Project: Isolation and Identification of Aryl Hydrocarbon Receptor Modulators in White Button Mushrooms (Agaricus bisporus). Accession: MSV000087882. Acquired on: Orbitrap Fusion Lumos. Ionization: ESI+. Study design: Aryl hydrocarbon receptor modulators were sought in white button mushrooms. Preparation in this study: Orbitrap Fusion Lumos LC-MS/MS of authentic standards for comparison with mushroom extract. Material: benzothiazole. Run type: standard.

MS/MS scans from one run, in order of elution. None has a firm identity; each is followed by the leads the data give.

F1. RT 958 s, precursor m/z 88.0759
over 50% at m/z 70.0654 [C4H8N+ (loss of H2O)].
15 to 50% at m/z 53.0390 [C4H5+ (loss of H2O + NH3)], 88.0760 [C4H10NO+ precursor].
up to 15% at m/z 67.9498, 71.0496 [C4H7O+ (loss of NH3)], 71.0688.
Interpretation: Ion C4H10NO+, likely [M+H]+ of C4H9NO; structure open.
Structure candidates for C4H9NO [M+H]+, most likely first: 3-aminobut-3-en-2-ol, C=C(N)C(C)O (0.08); 2-(methylideneamino)propan-1-ol, C=NC(C)CO (0.03); something else (0.89)

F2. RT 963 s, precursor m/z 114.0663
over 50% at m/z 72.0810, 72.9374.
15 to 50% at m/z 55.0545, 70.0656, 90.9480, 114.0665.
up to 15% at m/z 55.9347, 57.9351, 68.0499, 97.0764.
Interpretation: Tentative composition C4H8N3O+. The call may need more than this one scan. Much of the strong signal is not assigned to this ion.

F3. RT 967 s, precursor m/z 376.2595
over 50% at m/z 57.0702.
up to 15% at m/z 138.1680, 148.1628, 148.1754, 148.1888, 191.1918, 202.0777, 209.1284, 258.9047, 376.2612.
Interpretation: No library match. Tentative formulas, best first: C21H34N3O3+, score 0.29. Low-mass fragments fit 57.0702 C4H9+.

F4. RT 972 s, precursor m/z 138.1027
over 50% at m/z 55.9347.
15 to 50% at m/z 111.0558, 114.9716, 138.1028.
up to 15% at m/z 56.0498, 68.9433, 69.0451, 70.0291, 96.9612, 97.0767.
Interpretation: The ion is C7H12N3+. Another ion of the same compound would help confirm this. Much of the strong signal is not assigned to this ion.

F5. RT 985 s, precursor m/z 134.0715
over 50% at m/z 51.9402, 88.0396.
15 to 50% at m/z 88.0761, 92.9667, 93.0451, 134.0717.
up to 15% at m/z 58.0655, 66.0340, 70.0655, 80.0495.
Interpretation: Tentative composition C7H8N3+. The call may need more than this one scan. Much of the strong signal is not assigned to this ion.

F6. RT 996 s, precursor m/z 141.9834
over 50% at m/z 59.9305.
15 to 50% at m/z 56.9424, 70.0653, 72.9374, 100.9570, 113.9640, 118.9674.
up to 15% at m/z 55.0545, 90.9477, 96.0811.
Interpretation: Reads as inorganic or metal-containing ion.

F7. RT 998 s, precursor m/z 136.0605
over 50% at m/z 56.0497 [C3H6N+ (loss of CH4O4)], 72.0447 [C3H6NO+ (loss of CH2O2 + H2O)], 74.0603 [C3H8NO+ (loss of CH2O3)], 136.0618 [C4H10NO4+ precursor].
15 to 50% at m/z 92.0247, 94.0483, 95.0609, 109.0760, 118.0499 [C4H8NO3+ (loss of H2O)], 119.0352.
Interpretation: Ion C4H10NO4+, likely [M+H]+ of C4H9NO4; structure open.

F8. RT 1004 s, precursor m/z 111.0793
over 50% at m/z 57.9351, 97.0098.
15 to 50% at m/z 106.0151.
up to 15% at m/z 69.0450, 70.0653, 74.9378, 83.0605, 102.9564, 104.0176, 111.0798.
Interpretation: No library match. No formula scored well. Low-mass fragments fit 83.0605 C4H7N2+, 70.0653 C4H8N+, 69.0450 C3H5N2+.

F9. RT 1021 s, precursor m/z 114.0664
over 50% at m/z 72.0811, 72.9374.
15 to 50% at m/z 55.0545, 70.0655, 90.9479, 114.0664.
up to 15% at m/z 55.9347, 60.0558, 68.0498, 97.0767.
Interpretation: Tentative composition C4H8N3O+. The call may need more than this one scan.

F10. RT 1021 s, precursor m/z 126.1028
over 50% at m/z 59.0607 [C2H7N2+ (loss of C4H5N)], 68.0497 [C4H6N+ (loss of C2H6N2)], 126.1027 [C6H12N3+ precursor].
15 to 50% at m/z 56.0497 [C3H6N+ (loss of C3H6N2)], 56.9651, 70.0654 [C4H8N+ (loss of C2H4N2)], 82.0654 [C5H8N+ (loss of CH4N2)], 84.9600, 85.0761 [C4H9N2+ (loss of C2H3N)], 109.0765 [C6H9N2+ (loss of NH3)].
Interpretation: Ion C6H12N3+, likely [M+H]+ of C6H11N3; structure open.

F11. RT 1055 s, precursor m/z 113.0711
over 50% at m/z 54.0341 [C3H4N+ (loss of C2H5NO)], 70.0654 [C4H8N+ (loss of HNCO)], 83.0606 [C4H7N2+ (loss of CH2O)], 96.0810, 113.0713 [C5H9N2O+ precursor].
15 to 50% at m/z 61.9280, 68.0499 [C4H6N+ (loss of CH3NO)], 70.0290 [C3H4NO+ (loss of C2H5N)], 72.0810, 81.0450 [C4H5N2+ (loss of CH4O)].
Interpretation: The ion is C5H9N2O+.

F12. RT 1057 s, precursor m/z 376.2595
over 50% at m/z 57.0702 [C4H9+].
up to 15% at m/z 76.0039 [CH2NO3+], 82.8770, 87.8739, 125.0711 [C6H9N2O+], 126.0546 [C6H8NO2+], 202.0776 [C16H10+•], 209.1285 [C11H17N2O2+], 376.2614 [C21H34N3O3+ precursor].
Interpretation: [M+H]+ of C21H33N3O3; a weak lead is CC(C)(C)C(=O)Nc1cc(NC(=O)C(C)(C)C)cc(NC(=O)C(C)(C)C)c1 or something close to it.
Structure candidates for C21H33N3O3 [M+H]+, most likely first: CC(C)(C)C(=O)Nc1cc(NC(=O)C(C)(C)C)cc(NC(=O)C(C)(C)C)c1 (0.38); CC(C)CC(=O)Nc1cc(NC(=O)C(C)(C)C)cc(NC(=O)C(C)(C)C)c1 (0.07); CC(C)(C)C(=O)Nc1cccc(NC(=O)C(C)(C)C)c1NC(=O)C(C)(C)C (0.03); CC(C)(C)C(=O)Nc1ccc(NC(=O)C(C)(C)C)c(NC(=O)C(C)(C)C)c1 (0.03); something else (0.49)

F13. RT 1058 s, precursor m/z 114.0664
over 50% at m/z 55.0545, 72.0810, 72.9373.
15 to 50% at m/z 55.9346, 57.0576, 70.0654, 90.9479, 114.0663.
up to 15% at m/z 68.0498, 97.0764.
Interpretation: Tentative composition C4H8N3O+. The call may need more than this one scan.

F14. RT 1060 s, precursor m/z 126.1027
over 50% at m/z 59.0607 [C2H7N2+ (loss of C4H5N)], 68.0498 [C4H6N+ (loss of C2H6N2)], 126.1026 [C6H12N3+ precursor].
15 to 50% at m/z 56.0497 [C3H6N+ (loss of C3H6N2)], 56.9651, 82.0655 [C5H8N+ (loss of CH4N2)], 84.9599, 109.0766 [C6H9N2+ (loss of NH3)].
up to 15% at m/z 58.0655 [C3H8N+ (loss of C3H4N2)], 85.0764 [C4H9N2+ (loss of C2H3N)].
Interpretation: Ion C6H12N3+, likely [M+H]+ of C6H11N3; structure open.

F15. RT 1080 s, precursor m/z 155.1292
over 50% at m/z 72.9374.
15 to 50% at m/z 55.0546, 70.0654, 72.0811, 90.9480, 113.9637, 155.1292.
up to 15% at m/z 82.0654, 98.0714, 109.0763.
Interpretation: Tentative composition C7H15N4+. Much of the strong signal is not assigned to this ion.

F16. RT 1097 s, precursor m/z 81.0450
over 50% at m/z 54.0341 [C3H4N+ (loss of HCN)].
15 to 50% at m/z 81.0449 [C4H5N2+ precursor].
up to 15% at m/z 50.9695, 79.0544.
Interpretation: Tentative composition C4H5N2+. This scan alone may not settle the call.
Structure candidates for C4H4N2 [M+H]+, most likely first: Pyrazine, c1cnccn1 (0.23); Pyrimidine, c1cncnc1 (0.13); Pyridazine, c1ccnnc1 (0.04); something else (0.60)

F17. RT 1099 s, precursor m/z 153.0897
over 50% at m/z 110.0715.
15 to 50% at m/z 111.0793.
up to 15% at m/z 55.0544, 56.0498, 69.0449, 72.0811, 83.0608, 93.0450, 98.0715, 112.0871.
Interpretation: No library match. No formula scored well. Neutral losses: C2H2O to 111.0793. Low-mass fragments fit 112.0871 C5H10N3+, 110.0715 C5H8N3+, 98.0715 C4H8N3+, 93.0450 C5H5N2+, 83.0608 C4H7N2+, 72.0811 C4H10N+, 55.0544 C4H7+.

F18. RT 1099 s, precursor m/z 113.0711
over 50% at m/z 54.0340 [C3H4N+ (loss of C2H5NO)], 83.0605 [C4H7N2+ (loss of CH2O)].
15 to 50% at m/z 61.9280, 68.0497 [C4H6N+ (loss of CH3NO)], 70.0289 [C3H4NO+ (loss of C2H5N)], 70.0655 [C4H8N+ (loss of HNCO)], 81.0449 [C4H5N2+ (loss of CH4O)], 96.0080, 96.0808, 113.0714 [C5H9N2O+ precursor].
Interpretation: Ion C5H9N2O+, likely [M+H]+ of C5H8N2O; structure open.

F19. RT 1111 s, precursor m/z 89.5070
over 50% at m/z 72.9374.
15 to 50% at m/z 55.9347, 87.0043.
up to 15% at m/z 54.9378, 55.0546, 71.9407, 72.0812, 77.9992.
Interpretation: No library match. No formula scored well.

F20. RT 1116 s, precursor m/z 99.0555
over 50% at m/z 56.0497 [C3H6N+ (loss of HNCO)], 99.0555 [C4H7N2O+ precursor].
15 to 50% at m/z 57.0450 [C2H5N2+ (loss of C2H2O)], 58.0290 [C2H4NO+ (loss of C2H3N)], 58.0654, 72.0447 [C3H6NO+ (loss of HCN)], 82.0655.
up to 15% at m/z 54.0342 [C3H4N+ (loss of CH3NO)], 55.0546, 71.0606 [C3H7N2+ (loss of CO)].
Interpretation: Tentative composition C4H7N2O+.

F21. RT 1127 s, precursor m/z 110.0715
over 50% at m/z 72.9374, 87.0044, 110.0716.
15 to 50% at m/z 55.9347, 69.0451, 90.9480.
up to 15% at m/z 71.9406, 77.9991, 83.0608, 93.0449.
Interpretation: The ion is C5H8N3+. May be an in-source fragment. Much of the strong signal is not assigned to this ion.

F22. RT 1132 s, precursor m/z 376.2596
over 50% at m/z 57.0701 [C4H9+].
up to 15% at m/z 125.0709 [C6H9N2O+], 126.0549 [C6H8NO2+], 202.0771, 209.1290 [C11H17N2O2+].
Interpretation: [M+H]+ of C21H33N3O3; a weak lead is CC(C)(C)C(=O)Nc1cc(NC(=O)C(C)(C)C)cc(NC(=O)C(C)(C)C)c1 or something close to it.
Structure candidates for C21H33N3O3 [M+H]+, most likely first: CC(C)(C)C(=O)Nc1cc(NC(=O)C(C)(C)C)cc(NC(=O)C(C)(C)C)c1 (0.39); CC(C)CC(=O)Nc1cc(NC(=O)C(C)(C)C)cc(NC(=O)C(C)(C)C)c1 (0.07); CC(C)(C)C(=O)Nc1cccc(NC(=O)C(C)(C)C)c1NC(=O)C(C)(C)C (0.03); CC(C)(C)C(=O)Nc1ccc(NC(=O)C(C)(C)C)c(NC(=O)C(C)(C)C)c1 (0.03); something else (0.48)

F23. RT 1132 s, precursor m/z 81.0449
over 50% at m/z 54.0341 [C3H4N+ (loss of HCN)].
15 to 50% at m/z 81.0449 [C4H5N2+ precursor].
up to 15% at m/z 79.0543.
Interpretation: The ion is C4H5N2+. May be an in-source fragment.

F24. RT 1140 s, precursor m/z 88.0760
over 50% at m/z 70.0654 [C4H8N+ (loss of H2O)].
15 to 50% at m/z 53.0389 [C4H5+ (loss of H2O + NH3)], 88.0760 [C4H10NO+ precursor].
up to 15% at m/z 71.0495 [C4H7O+ (loss of NH3)], 71.0689.
Interpretation: Ion C4H10NO+, likely [M+H]+ of C4H9NO; structure open.
Structure candidates for C4H9NO [M+H]+, most likely first: 3-aminobut-3-en-2-ol, C=C(N)C(C)O (0.08); 2-(methylideneamino)propan-1-ol, C=NC(C)CO (0.03); something else (0.89)

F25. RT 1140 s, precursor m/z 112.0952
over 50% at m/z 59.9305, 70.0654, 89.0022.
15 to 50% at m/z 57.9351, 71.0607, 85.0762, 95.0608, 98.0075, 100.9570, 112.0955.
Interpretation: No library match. No formula scored well.

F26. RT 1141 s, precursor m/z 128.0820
over 50% at m/z 70.0654 [C4H8N+ (loss of CH2N2O)], 111.0918.
15 to 50% at m/z 58.0654 [C3H8N+ (loss of C2H2N2O)].
up to 15% at m/z 55.0545 [C4H7+ (loss of CH3N3O)], 56.0498 [C3H6N+ (loss of C2H4N2O)], 59.0607 [C2H7N2+ (loss of C3H3NO)], 84.0809, 85.0763 [C4H9N2+ (loss of HNCO)], 86.0602 [C4H8NO+ (loss of CH2N2)], 128.0820 [C5H10N3O+ precursor].
Interpretation: Tentative composition C5H10N3O+.

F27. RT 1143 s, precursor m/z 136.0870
over 50% at m/z 91.0544, 92.0246 [C4H2N3+ (loss of C3H8)], 95.0606 [C5H7N2+ (loss of C2H3N)], 119.0354, 136.0866 [C7H10N3+ precursor].
15 to 50% at m/z 53.9394, 54.0342 [C3H4N+ (loss of C4H6N2)], 68.0497 [C4H6N+ (loss of C3H4N2)], 94.0653 [C6H8N+ (loss of CH2N2)], 109.0764 [C6H9N2+ (loss of HCN)].
Interpretation: Tentative composition C7H10N3+.

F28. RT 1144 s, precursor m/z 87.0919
over 50% at m/z 70.0654 [C4H8N+ (loss of NH3)], 87.0919 [C4H11N2+ precursor].
up to 15% at m/z 53.0389, 59.0607 [C2H7N2+ (loss of C2H4)].
Interpretation: Ion C4H11N2+, likely [M+H]+ of C4H10N2; structure open.

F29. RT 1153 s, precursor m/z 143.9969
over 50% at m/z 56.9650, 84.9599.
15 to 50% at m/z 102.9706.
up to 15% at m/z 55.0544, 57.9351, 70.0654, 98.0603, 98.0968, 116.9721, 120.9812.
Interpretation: Reads as inorganic or metal-containing ion. This scan alone may not settle the call.

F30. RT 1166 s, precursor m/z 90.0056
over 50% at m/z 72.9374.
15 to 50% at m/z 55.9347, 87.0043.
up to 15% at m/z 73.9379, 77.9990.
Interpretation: Reads as inorganic or metal-containing ion.

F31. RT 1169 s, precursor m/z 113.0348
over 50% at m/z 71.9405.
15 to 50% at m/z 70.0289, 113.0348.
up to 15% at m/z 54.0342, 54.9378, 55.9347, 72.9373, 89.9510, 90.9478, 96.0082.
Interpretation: The ion is C4H5N2O2+. Much of the strong signal is not assigned to this ion.

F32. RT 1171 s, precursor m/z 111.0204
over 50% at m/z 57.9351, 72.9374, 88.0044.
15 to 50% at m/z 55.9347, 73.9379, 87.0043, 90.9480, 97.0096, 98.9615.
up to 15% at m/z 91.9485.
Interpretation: Reads as inorganic or metal-containing ion.

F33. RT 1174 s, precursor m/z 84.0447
over 50% at m/z 56.0497 [C3H6N+ (loss of CO)], 84.0446 [C4H6NO+ precursor].
15 to 50% at m/z 57.0531.
Interpretation: The ion is C4H6NO+. This scan alone may not settle the call.

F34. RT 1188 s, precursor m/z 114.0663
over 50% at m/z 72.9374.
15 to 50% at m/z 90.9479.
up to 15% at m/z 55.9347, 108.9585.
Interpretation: Tentative composition C4H8N3O+. The call may need more than this one scan. Much of the strong signal is not assigned to this ion.

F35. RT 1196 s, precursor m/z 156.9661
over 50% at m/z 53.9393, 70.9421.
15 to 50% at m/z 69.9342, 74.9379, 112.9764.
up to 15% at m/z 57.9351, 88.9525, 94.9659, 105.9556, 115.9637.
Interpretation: Reads as inorganic or metal-containing ion.

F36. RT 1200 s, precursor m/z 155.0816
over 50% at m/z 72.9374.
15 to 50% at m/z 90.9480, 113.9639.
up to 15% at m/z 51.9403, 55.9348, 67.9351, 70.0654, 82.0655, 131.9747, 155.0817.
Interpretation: Tentative composition C7H11N2O2+. Much of the strong signal is not assigned to this ion.
